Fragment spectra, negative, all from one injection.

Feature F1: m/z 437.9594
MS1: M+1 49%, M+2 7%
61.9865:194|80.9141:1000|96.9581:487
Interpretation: Likely inorganic or metal-containing ion. This scan alone may not settle the call. Elutes at 21 s. Collision energy 30.

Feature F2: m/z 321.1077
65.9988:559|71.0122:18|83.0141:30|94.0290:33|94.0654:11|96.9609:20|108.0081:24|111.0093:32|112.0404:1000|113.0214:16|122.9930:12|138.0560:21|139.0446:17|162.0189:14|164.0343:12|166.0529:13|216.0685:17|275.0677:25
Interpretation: Tentative composition C15H17N2O6-. Another ion of the same compound would help confirm this. Elutes at 29 s. Collision energy 30.
Assigned peaks: 65.9988 C3NO- | 112.0404 C5H6NO2-

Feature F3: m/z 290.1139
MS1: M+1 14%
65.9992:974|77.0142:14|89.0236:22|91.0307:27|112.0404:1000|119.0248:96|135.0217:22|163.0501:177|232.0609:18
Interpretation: Tentative composition C14H16N3O4-. Elutes at 33 s. Collision energy 30.
Assigned peaks: 65.9992 C3NO- | 112.0404 C5H6NO2- | 163.0501 C8H7N2O2-

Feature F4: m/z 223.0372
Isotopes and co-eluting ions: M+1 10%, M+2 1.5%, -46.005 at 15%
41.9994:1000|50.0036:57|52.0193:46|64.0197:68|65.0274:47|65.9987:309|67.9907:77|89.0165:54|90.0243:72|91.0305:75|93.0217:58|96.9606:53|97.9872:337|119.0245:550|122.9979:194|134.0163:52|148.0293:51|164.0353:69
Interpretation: Tentative composition C9H7N2O5-. Another ion of the same compound would help confirm this. Elutes at 31 s. Collision energy 30.
Assigned peaks: 41.9994 CNO- | 50.0036 C3N- | 52.0193 C3H2N- | 64.0197 C4H2N- | 65.9987 C3NO- | 91.0305 C5H3N2- | 97.9872 C3NO3- | 164.0353 C8H6NO3- (CHNO2 lost)

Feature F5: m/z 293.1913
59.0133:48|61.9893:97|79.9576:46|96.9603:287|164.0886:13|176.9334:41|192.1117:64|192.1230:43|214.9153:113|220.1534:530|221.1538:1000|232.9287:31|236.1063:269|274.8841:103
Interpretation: Tentative composition C18H29OS-. Another ion of the same compound would help confirm this. Some main peaks are unassigned, so the spectrum may be mixed. Elutes at 20 s. Collision energy 30.

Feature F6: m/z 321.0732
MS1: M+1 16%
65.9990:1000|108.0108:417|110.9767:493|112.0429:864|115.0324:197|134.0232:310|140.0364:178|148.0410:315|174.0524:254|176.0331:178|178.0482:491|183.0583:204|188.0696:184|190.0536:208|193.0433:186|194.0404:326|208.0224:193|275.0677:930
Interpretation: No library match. No formula scored well. Losses from the precursor: CH2O2 to 275.0677. Elutes at 34 s. Collision energy 30.

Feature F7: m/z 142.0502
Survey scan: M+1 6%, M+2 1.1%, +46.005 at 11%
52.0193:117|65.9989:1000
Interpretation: C6H8NO3-; most likely C6H9NO3 as [M-H]-. No structure assigned. Elutes at 34 s. Collision energy 30.
Assigned peaks: 52.0193 C3H2N- (C3H6O3 lost) | 65.9989 C3NO- (C3H8O2 lost)

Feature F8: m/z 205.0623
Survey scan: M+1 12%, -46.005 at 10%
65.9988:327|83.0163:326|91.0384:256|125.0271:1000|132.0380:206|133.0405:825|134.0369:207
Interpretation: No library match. Candidate ion formulas, none certain: C10H9N2O3-, score 0.82. If C10H9N2O3-: peaks explained: 133.0405 C7H5N2O-, 65.9988 C3NO-. Elutes at 34 s. Collision energy 30.

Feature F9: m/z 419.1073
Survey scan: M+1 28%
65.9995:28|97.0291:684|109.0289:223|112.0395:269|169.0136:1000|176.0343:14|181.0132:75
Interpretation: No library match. Candidate ion formulas, none certain: C19H19N2O9-, score 0.21; C12H24N2O12P-, score 0.08. Elutes at 27 s. Collision energy 30.

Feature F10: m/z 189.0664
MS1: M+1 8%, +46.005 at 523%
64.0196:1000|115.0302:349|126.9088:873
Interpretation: Tentative composition C10H9N2O2-. This scan alone may not settle the call. Elutes at 25 s. Collision energy 30.
Assigned peaks: 64.0196 C4H2N-

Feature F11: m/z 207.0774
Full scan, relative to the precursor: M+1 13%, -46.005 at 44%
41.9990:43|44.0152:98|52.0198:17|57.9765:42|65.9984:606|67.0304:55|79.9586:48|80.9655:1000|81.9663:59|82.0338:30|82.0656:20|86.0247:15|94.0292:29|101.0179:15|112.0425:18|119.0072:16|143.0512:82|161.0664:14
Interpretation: Composition C10H11N2O3-; not identified further. Another ion of the same compound would help confirm this. Some main peaks are unassigned, so the spectrum may be mixed. Elutes at 36 s. Collision energy 30.

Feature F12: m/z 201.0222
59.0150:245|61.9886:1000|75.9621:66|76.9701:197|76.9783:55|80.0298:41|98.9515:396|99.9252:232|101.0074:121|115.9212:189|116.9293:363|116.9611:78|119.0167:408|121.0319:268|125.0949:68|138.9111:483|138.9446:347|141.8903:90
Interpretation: Likely inorganic or metal-containing ion. The spectrum may be mixed. Elutes at 6 s. Collision energy 30.

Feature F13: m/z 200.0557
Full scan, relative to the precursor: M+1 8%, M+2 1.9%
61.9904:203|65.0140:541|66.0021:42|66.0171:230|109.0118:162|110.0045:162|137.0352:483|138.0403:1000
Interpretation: Tentative composition C8H10NO5-. Another ion of the same compound would help confirm this. Some main peaks are unassigned, so the spectrum may be mixed. Elutes at 22 s. Collision energy 30.

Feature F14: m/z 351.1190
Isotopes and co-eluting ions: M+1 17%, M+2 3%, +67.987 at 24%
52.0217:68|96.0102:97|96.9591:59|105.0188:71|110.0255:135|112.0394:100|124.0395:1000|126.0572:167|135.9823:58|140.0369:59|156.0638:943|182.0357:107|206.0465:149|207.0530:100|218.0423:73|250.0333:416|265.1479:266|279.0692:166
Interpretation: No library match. No formula scored well. Small ions: 126.0572 C6H8NO2-, 105.0188 C3H5O4-, 96.0102 C4H2NO2-. Elutes at 25 s. Collision energy 30.

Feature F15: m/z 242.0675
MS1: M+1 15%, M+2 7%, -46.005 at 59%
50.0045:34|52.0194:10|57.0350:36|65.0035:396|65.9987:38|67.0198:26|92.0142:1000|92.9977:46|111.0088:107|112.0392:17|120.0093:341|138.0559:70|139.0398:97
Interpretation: Tentative composition C10H12NO6-. Elutes at 35 s. Collision energy 30.
Assigned peaks: 65.0035 C4HO- | 111.0088 C5H3O3- | 138.0559 C7H8NO2- | 139.0398 C7H7O3-

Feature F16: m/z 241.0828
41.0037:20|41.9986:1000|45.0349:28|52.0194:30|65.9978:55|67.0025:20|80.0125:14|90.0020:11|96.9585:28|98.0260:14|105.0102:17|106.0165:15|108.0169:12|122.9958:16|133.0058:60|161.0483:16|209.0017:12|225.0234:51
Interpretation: C10H13N2O5-; most likely C10H14N2O5 as [M-H]-. No structure assigned. Elutes at 36 s. Collision energy 30.
Assigned peaks: 41.9986 CNO- | 65.9978 C3NO-

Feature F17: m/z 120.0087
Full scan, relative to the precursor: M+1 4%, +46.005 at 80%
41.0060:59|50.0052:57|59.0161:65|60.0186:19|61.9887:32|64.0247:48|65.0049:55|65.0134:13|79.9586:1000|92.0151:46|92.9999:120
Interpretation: Tentative composition C6H2NO2-. Another ion of the same compound would help confirm this. Some main peaks are unassigned, so the spectrum may be mixed. Elutes at 36 s. Collision energy 30.

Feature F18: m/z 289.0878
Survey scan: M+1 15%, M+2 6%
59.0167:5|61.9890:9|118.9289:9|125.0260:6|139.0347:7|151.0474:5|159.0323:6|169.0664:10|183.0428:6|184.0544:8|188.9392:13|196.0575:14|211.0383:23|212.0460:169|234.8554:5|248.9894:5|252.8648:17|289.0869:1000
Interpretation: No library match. Candidate ion formulas, none certain: C11H17N2O5S-, score 0.09. Elutes at 14 s. Collision energy 30.

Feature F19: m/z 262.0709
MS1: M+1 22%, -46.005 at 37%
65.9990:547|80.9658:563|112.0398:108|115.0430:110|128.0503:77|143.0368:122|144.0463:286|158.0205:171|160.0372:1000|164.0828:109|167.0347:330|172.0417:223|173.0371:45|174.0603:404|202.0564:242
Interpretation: Tentative composition C13H12NO5-. Elutes at 30 s. Collision energy 30.
Assigned peaks: 65.9990 C3NO- | 112.0398 C5H6NO2- | 128.0503 C9H6N- | 144.0463 C9H6NO- | 167.0347 C8H7O4- (C5H5NO lost) | 172.0417 C10H6NO2- (C3H6O3 lost)

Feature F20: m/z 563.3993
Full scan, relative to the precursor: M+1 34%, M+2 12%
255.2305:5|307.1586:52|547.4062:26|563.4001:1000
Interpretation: Tentative composition C33H55O7-. Another ion of the same compound would help confirm this. Elutes at 23 s. Collision energy 30.

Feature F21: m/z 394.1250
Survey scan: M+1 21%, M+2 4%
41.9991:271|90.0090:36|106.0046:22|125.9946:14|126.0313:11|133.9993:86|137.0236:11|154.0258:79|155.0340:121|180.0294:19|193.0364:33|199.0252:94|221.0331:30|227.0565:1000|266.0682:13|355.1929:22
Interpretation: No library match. Candidate ion formulas, none certain: C17H20N3O8-, score 0.63; C18H24N3O3S2-, score 0.08. Top candidate: [M-H]- of C17H21N3O8. If C17H20N3O8-: fragment formulas: 227.0565 C10H11O6-, 199.0252 C8H7O6-, 155.0340 C7H7O4-, 154.0258 C5H4N3O3-, 41.9991 CNO-. Elutes at 31 s. Collision energy 30.

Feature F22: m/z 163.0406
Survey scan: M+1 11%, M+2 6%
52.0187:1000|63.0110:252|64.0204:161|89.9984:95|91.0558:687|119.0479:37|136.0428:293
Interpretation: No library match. No formula scored well. Small ions: 91.0558 C7H7-, 52.0187 C3H2N-. Elutes at 28 s. Collision energy 30.

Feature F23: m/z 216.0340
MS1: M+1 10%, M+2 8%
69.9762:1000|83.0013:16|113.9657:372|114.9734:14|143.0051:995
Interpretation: Tentative composition C8H10NO4S-. Elutes at 23 s. Collision energy 30.
Assigned peaks: 69.9762 C2NS- | 113.9657 C3NO2S-

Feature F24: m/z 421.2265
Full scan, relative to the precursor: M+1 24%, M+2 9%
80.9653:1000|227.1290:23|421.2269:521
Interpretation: [M-H]- of C20H38O7S; best candidate, uncertain: Docusate, CCCCC(CC)COC(=O)CC(C(=O)OCC(CC)CCCC)S(=O)(=O)O. Class: Fatty Acyls. Elutes at 23 s. Collision energy 30.
Assigned peaks: 80.9653 HO3S- | 421.2269 C20H37O7S- precursor
Possible structures for C20H38O7S [M-H]- (probability): Docusate, CCCCC(CC)COC(=O)CC(C(=O)OCC(CC)CCCC)S(=O)(=O)O: 0.52 | CC(COC(=O)CC(C(=O)OCC(C)CC(C)(C)C)S(=O)(=O)O)CC(C)(C)C: 0.09 | 1,4-dioctoxy-1,4-dioxobutane-2-sulfonic acid, CCCCCCCCOC(=O)CC(C(=O)OCCCCCCCC)S(=O)(=O)O: 0.08 | 1,4-di(octan-4-yloxy)-1,4-dioxobutane-2-sulfonic acid, CCCCC(CCC)OC(=O)CC(C(=O)OC(CCC)CCCC)S(=O)(=O)O: 0.05 | 1,4-di(octan-2-yloxy)-1,4-dioxobutane-2-sulfonic acid, CCCCCCC(C)OC(=O)CC(C(=O)OC(C)CCCCCC)S(=O)(=O)O: 0.04 | something else: 0.22

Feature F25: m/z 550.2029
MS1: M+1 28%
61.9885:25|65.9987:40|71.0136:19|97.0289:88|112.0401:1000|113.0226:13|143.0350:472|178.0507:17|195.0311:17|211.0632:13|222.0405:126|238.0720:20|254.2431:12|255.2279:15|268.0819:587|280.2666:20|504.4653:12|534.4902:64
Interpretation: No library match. Candidate ion formulas, none certain: C23H37NO12P-, score 0.45. Elutes at 35 s. Collision energy 30.

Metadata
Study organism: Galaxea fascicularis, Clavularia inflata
MS platform: ABI Sciex 6600 TripleTOF
Time: 72 h
Method: HILIC, negative mode
Material: whole coral holobiont
Treatment: control (27 °C)
Run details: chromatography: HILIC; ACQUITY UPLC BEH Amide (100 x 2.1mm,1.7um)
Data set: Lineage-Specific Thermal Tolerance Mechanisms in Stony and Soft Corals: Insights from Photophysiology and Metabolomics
